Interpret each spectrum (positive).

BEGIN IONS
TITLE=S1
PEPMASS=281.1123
79.051 13
84.040 13
85.050 6
107.045 11 C2H7N2O3+
114.099 5
129.063 7
134.094 4
135.043 16 C8H7O2+
142.049 19 C6H8NO3+
149.117 7
152.068 4
156.010 4
164.070 5 C9H10NO2+
170.046 100 C7H8NO4+
171.038 5 C6H7N2O4+
175.035 6 C5H7N2O5+
175.119 10
183.028 6 C8H7O5+ loss of C5H10N2
187.041 6
190.083 16
191.133 10
218.078 6 C12H12NO3+ loss of CH5NO2
219.064 9 C12H11O4+ loss of CH6N2O
220.761 6
221.077 6
236.034 6
236.096 14
237.103 4
245.025 4
264.090 22
266.000 6
274.099 5
END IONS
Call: Ion formula probably C13H17N2O5+. Elutes at 2.4 min.
Chance of each structure for C13H16N2O5 [M+H]+: 5-amino-5-oxo-2-[(2-phenoxyacetyl)amino]pentanoic acid, NC(=O)CCC(NC(=O)COc1ccccc1)C(=O)O (in silico) 0.13; something else 0.87

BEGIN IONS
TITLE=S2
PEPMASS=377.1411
75.038 5
110.066 4
116.078 5
125.037 4
136.041 6
140.147 5
149.054 10 C4H9N2O4+
153.091 5 C9H13O2+
159.029 5
160.072 4 C5H10N3O3+
165.088 3
169.085 3 C9H13O3+
170.092 4 C7H12N3O2+
178.059 3 C8H8N3O2+
179.085 4 C14H11+
181.086 7 C10H13O3+
182.124 5
183.068 4
186.989 3
199.017 19
200.101 4 C8H14N3O3+
201.114 4
203.068 11
203.126 3
215.017 4
221.075 8 C7H13N2O6+
222.081 3
225.077 5 C12H9N4O+
241.079 4 C10H13N2O5+
259.055 3
261.127 3
296.927 4
314.094 4
319.136 9 C15H19N4O4+ loss of C2H2O2
335.083 4
377.142 100 C17H21N4O6+ precursor
END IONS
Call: Tentatively Riboflavin, Cc1cc2nc3c(=O)[nH]c(=O)nc-3n(CC(O)C(O)C(O)CO)c2cc1C (C17H20N4O6, [M+H]+). A better scan would help confirm this. Elutes at 2.4 min.
Chance of each structure for C17H20N4O6 [M+H]+: Riboflavin, Cc1cc2nc3c(=O)[nH]c(=O)nc-3n(CC(O)C(O)C(O)CO)c2cc1C 0.64; Cc1cc2nc3[nH]c(=O)n(CC(O)C(O)C(O)CO)c(=O)c3nc2cc1C 0.04; Cc1ccc2c(nc3c(=O)[nH]c(=O)nc-3n2CC(O)C(O)C(O)CO)c1C 0.03; something else 0.29

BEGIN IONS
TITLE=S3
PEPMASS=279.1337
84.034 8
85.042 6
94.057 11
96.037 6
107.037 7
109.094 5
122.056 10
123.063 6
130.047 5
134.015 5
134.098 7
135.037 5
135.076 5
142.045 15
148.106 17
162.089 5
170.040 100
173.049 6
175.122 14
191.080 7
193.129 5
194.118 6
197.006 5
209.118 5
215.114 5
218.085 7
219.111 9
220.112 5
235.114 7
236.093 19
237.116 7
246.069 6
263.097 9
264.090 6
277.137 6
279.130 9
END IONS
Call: Ion formula probably C14H19N2O4+. A better scan would help confirm this. Some main peaks are unassigned, so the spectrum may be mixed. Elutes at 2.4 min.

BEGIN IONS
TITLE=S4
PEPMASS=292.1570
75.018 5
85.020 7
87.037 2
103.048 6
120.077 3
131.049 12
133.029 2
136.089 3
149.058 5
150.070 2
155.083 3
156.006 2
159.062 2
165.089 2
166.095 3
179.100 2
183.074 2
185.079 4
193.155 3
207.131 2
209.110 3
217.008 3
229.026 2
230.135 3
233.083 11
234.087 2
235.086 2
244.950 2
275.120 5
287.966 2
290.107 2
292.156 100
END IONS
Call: Mass differences fit C3H9N to 233.083. Fragments with one fitting formula: 103.048 C3H7N2O2+. Formula: undetermined. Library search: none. Elutes at 2.4 min.

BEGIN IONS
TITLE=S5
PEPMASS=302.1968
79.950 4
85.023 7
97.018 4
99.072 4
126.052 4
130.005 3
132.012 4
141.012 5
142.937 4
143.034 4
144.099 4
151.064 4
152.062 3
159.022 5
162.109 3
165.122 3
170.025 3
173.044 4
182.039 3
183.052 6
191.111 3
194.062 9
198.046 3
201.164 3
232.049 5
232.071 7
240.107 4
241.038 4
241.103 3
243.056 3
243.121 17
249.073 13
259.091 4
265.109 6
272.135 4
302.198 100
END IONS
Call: Ion formula probably C15H28NO5+. A better scan would help confirm this. Elutes at 2.5 min.

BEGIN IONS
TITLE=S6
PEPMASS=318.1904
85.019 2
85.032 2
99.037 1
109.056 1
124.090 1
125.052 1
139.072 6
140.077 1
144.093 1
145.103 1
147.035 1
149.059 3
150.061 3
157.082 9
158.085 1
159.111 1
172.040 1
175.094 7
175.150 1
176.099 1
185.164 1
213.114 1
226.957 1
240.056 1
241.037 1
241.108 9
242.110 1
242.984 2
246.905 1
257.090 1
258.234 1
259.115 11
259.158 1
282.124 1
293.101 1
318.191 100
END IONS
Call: Tentatively the lipid CAR 8:1;O2 (C15H27NO6, [M+H]+). Elutes at 2.3 min.

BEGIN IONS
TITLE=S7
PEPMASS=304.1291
129.062 14
130.061 100 C4H8N3O2+
131.064 16
147.073 24
158.058 8 C10H8NO+
175.084 9
241.094 5 C14H13N2O2+ loss of CH5NO2
286.122 5
287.101 5 C15H15N2O4+ loss of NH3
304.129 31 C15H18N3O4+ precursor
END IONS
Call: Tentatively indol-3-ylacetylglutamine, NC(=O)CCC(NC(=O)Cc1c[nH]c2ccccc12)C(=O)O (C15H17N3O4, [M+H]+). Class: Carboxylic acids and derivatives. Elutes at 2.4 min.
Chance of each structure for C15H17N3O4 [M+H]+: indol-3-ylacetylglutamine, NC(=O)CCC(NC(=O)Cc1c[nH]c2ccccc12)C(=O)O 0.66; NC(=O)CCC(NC(=O)Cc1cc2ccccc2[nH]1)C(=O)O 0.05; something else 0.29

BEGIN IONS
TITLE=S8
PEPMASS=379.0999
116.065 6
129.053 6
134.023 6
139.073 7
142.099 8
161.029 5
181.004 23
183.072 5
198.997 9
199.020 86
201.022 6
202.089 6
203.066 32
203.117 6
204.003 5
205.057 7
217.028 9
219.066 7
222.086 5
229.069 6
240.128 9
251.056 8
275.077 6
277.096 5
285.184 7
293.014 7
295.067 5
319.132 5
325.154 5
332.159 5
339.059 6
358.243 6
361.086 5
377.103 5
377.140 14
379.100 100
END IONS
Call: Mass differences fit C6H8O6 to 203.066. Candidate ion formulas, none certain: C17H20ClN4O2S+ 0.15. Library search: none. Elutes at 2.3 min.

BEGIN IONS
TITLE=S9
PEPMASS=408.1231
122.055 5
140.071 4 C7H10NO2+
148.081 4
179.085 5
184.040 11
208.059 5 C10H10NO4+
213.068 13
225.068 4 C10H13N2O2S+
228.860 5
235.036 5
253.061 13
254.071 8
278.982 5
279.044 24
280.047 9
297.053 100 C12H13N2O5S+
298.053 17 C16H12NO3S+
299.048 7 C15H11N2O3S+
313.117 8
345.090 5 C17H17N2O4S+ loss of CH5NO2
347.104 32 C17H19N2O4S+ loss of CH3NO2
348.103 12 C16H18N3O4S+ loss of C2H4O2
373.086 13 C18H17N2O5S+ loss of H2O + NH3
391.097 7 C18H19N2O6S+ loss of NH3
408.124 6 C18H22N3O6S+ precursor
END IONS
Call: Ion formula probably C18H22N3O6S+. This ion alone may not settle the call. Elutes at 2.4 min.

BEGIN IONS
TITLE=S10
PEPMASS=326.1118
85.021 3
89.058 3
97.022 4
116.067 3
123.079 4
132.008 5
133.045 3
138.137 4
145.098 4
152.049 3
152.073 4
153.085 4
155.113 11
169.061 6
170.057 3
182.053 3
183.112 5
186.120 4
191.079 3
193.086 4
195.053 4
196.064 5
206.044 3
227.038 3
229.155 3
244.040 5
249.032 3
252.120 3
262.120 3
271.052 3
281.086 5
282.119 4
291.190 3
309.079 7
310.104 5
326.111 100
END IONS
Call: Ion formula probably C15H17N3NaO4+. This ion alone may not settle the call. Elutes at 2.4 min.

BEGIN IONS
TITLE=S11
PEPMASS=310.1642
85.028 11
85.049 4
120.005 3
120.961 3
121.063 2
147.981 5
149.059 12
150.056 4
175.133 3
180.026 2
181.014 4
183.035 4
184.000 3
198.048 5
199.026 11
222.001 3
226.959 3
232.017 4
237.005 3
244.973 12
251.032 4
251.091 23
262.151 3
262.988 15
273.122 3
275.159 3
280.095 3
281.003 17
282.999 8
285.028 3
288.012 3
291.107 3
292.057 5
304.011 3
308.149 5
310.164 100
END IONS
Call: Ion formula probably C16H24NO5+. A better scan would help confirm this. Elutes at 2.3 min.

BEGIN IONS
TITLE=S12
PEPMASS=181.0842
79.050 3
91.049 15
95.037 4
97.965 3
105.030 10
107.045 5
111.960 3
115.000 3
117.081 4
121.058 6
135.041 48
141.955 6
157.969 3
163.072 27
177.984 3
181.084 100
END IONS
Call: Ion formula probably C10H13O3+. A better scan would help confirm this. Elutes at 2.4 min.

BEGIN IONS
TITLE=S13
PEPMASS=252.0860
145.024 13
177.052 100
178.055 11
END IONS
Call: Mass differences fit C2H5NO2 to 177.052. Candidate ion formulas, none certain: C10H13F3NO3+ 0.25. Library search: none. Elutes at 2.4 min.

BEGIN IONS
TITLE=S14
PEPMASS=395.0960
90.084 6
119.081 4
147.093 6
150.079 5
157.085 4 C8H13O3+
178.061 6
187.108 5 C11H16NaO+
191.099 4
199.021 16
201.072 14 C7H14NaO5+
201.103 4
216.096 7
217.049 9 C12H9O4+
219.061 100 C10H12NaO4+
219.802 4
220.065 17
220.101 5
221.079 4
230.100 5
237.072 5 C10H14NaO5+
267.001 6
267.061 6
286.122 8
329.104 5
336.107 5
337.102 16
351.992 5
361.130 5
379.156 5
393.047 5
393.081 10
393.150 14
395.093 44 C16H20NaO10+ precursor
END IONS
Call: Likely formula C16H20O10 ([M+Na]+, ion C16H20NaO10+). A better scan would help confirm this. Elutes at 2.4 min.

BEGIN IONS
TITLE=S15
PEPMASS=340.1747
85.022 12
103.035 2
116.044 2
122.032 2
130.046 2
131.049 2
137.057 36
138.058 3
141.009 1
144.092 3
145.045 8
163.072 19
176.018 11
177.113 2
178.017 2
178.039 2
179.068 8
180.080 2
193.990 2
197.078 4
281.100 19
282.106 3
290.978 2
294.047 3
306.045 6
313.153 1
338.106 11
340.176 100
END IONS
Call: Ion formula probably C17H26NO6+. A better scan would help confirm this. Elutes at 2.3 min.

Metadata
Source: Homo sapiens
Acquired on: maXis
Clinical group: healthy
Material: urine
Project: DrugMetabolism
Repository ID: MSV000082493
